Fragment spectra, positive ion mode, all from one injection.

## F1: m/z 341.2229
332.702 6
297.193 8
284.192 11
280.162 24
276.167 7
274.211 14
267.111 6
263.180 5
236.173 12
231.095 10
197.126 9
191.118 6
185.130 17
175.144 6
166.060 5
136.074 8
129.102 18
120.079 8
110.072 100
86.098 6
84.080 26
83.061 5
By mass alone: 84.080 C5H10N+, 83.061 C4H7N2+. Formula: undetermined. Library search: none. tR 2.8 min.

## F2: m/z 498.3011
498.304 100 C22H40N7O6+ precursor
400.236 19
399.238 29 C20H29N7O2+•
369.175 18
364.198 12 C17H26N5O4+
286.147 27
268.138 40
251.116 15
243.133 17 C11H19N2O4+
240.142 42
239.147 9
231.170 11 C11H23N2O3+
213.083 8 C4H13N4O6+
197.124 9 C5H17N4O4+
195.078 9 C12H9N3+•
136.073 16
129.102 24 C6H13N2O+
120.081 13 C8H10N+
112.088 10
110.070 21 C5H8N3+
86.098 8
84.080 8 C5H10N+
Likely formula C22H39N7O6 ([M+H]+, ion C22H40N7O6+). This scan alone may not settle the call. (p = 0.80). tR 2.9 min.
Possible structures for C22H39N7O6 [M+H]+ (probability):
- CC(C)CC(NC(=O)C(CCCNC(=N)N)NC(=O)C1CCC(=O)N1)C(=O)NC(C(=O)O)C(C)C (in silico) 9%
- CCC(C)C(NC(=O)C(CCCNC(=N)N)NC(=O)C1CCC(=O)N1)C(=O)NC(C(=O)O)C(C)C (in silico) 4%
- none of these 87%

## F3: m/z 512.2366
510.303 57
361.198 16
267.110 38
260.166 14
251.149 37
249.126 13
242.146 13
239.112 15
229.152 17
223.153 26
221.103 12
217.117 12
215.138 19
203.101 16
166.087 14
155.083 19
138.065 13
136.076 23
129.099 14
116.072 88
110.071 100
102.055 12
By mass alone: 138.065 C6H8N3O+, 136.076 C8H10NO+, 110.071 C5H8N3+, 102.055 C4H8NO2+. Formula: undetermined. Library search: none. tR 2.9 min.

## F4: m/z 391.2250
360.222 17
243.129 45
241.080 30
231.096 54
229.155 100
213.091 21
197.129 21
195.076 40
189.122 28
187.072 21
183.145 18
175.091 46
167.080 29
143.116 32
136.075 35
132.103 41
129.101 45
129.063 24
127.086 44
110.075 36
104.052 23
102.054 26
By mass alone: 136.075 C8H10NO+, 127.086 C6H11N2O+. Formula: undetermined. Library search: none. tR 2.9 min.

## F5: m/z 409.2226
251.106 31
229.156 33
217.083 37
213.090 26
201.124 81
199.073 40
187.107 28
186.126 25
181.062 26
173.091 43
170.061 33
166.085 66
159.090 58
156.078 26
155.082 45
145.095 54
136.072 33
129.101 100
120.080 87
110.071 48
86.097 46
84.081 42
By mass alone: 173.091 C7H13N2O3+, 120.080 C8H10N+, 110.071 C5H8N3+, 86.097 C5H12N+, 84.081 C5H10N+. Formula: undetermined. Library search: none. tR 2.9 min.

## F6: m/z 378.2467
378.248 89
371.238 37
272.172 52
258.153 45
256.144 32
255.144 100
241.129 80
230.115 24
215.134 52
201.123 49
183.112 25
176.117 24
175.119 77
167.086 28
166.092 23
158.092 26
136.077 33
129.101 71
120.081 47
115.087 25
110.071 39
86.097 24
By mass alone: 167.086 C13H11+, 158.092 C6H12N3O2+, 120.081 C8H10N+, 115.087 C5H11N2O+, 86.097 C5H12N+. Formula: undetermined. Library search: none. tR 2.9 min.

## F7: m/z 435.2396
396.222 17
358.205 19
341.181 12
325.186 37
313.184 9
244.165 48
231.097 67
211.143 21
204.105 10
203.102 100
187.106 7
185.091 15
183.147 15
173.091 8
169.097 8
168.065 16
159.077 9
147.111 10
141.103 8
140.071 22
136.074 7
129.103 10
Likely magnesium adduct ion: MgC15H38N3O8Na+. (p = 0.59). tR 2.9 min.

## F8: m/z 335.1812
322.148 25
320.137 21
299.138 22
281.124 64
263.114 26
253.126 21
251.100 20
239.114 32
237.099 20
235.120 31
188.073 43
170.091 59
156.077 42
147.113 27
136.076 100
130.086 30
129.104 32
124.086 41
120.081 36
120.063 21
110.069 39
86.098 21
By mass alone: 147.113 C6H15N2O2+, 130.086 C6H12NO2+, 124.086 C6H10N3+, 120.081 C8H10N+. Formula: undetermined. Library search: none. tR 2.9 min.

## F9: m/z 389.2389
229.149 19
201.122 17
195.110 17
183.113 24 C9H15N2O2+
171.113 18 C8H15N2O2+
159.087 20 C5H11N4O2+
157.098 21 C7H13N2O2+
143.118 100 C7H15N2O+
139.093 19
136.075 60 C8H10NO+
131.084 18
129.103 67 C6H13N2O+
127.088 37
120.081 26 C8H10N+
118.085 28 C5H12NO2+
115.087 27 C5H11N2O+
113.072 24 C5H9N2O+
110.071 74 C5H8N3+
103.055 25 C8H7+
102.055 20 C4H8NO2+
86.099 24
84.080 39 C5H10N+
Tentative composition C17H33N4O6+. Another ion of the same compound would help confirm this. (p = 0.59). tR 2.9 min.

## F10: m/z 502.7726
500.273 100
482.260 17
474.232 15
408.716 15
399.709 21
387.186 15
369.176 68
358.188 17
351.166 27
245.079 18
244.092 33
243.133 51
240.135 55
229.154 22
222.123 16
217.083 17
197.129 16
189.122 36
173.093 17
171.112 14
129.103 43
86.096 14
By mass alone: 86.096 C5H12N+. Formula: undetermined. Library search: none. tR 2.9 min.

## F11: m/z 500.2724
500.270 23 C22H38N5O8+ precursor
498.303 50
474.228 45
446.236 20 C19H34N4O8+•
399.232 36
369.179 50
280.161 23 C9H22N5O5+
268.140 28 C11H18N5O3+
251.114 19 C11H15N4O3+
243.132 54
240.135 83
229.154 27 C11H21N2O3+
227.111 23 C8H19O7+
222.123 54 C11H16N3O2+
197.127 32 C10H17N2O2+
195.114 26
189.123 23 C8H17N2O3+
129.102 100 C6H13N2O+
120.080 19 C8H10N+
112.089 23
101.069 25
84.081 24 C5H10N+
Tentative composition C22H38N5O8+. (p = 0.54). tR 2.9 min.

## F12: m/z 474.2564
280.129 33 C13H18N3O4+
245.076 27 C9H13N2O6+
243.133 46 C11H19N2O4+
231.104 28 C17H13N+•
229.153 32
217.084 31 C11H11N3O2+•
215.137 86
212.102 33 C9H14N3O3+
201.123 83 C9H17N2O3+
199.073 28 C11H9N3O+•
197.127 31 C10H17N2O2+
189.087 37 C7H13N2O4+
187.144 28 C9H19N2O2+
185.102 28
183.114 34
166.086 39 C9H12NO2+
129.102 100 C6H13N2O+
129.066 36 C5H9N2O2+
120.080 39 C8H10N+
110.070 45
86.097 79 C5H12N+
84.081 42 C5H10N+
Tentative composition C20H36N5O8+. This scan alone may not settle the call. (p = 0.72). tR 3.0 min.

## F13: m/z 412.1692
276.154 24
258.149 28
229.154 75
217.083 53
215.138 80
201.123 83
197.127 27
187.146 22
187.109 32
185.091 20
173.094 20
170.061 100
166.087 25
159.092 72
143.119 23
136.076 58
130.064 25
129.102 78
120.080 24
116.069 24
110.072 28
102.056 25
By mass alone: 159.092 C10H11N2+, 136.076 C8H10NO+, 130.064 C9H8N+, 129.102 C6H13N2O+, 120.080 C8H10N+. Formula: undetermined. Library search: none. tR 3.0 min.

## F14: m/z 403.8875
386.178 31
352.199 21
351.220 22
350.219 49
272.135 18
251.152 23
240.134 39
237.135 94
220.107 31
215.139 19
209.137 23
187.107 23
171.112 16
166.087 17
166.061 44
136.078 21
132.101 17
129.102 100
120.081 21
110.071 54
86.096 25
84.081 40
By mass alone: 129.102 C6H13N2O+, 120.081 C8H10N+, 110.071 C5H8N3+, 86.096 C5H12N+, 84.081 C5H10N+. Formula: undetermined. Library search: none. tR 3.0 min.

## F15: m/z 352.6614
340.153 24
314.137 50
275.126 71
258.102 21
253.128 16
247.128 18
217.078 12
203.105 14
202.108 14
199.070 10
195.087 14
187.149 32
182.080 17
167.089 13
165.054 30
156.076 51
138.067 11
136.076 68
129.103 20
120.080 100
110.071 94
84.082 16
By mass alone: 136.076 C8H10NO+, 120.080 C8H10N+. Formula: undetermined. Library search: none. tR 3.0 min.

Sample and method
Organism or sample type: Homo sapiens
Mass spectrometer: maXis
Study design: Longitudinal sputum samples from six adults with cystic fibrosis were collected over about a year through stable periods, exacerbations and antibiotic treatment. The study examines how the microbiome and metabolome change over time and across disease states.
Clinical group: cystic fibrosis
Method: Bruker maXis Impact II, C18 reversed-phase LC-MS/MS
Extract: ethyl acetate and methanol
Material: sputum
Project: Longitudinal CF Sputum Samples
Tags: Cystic Fibrosis
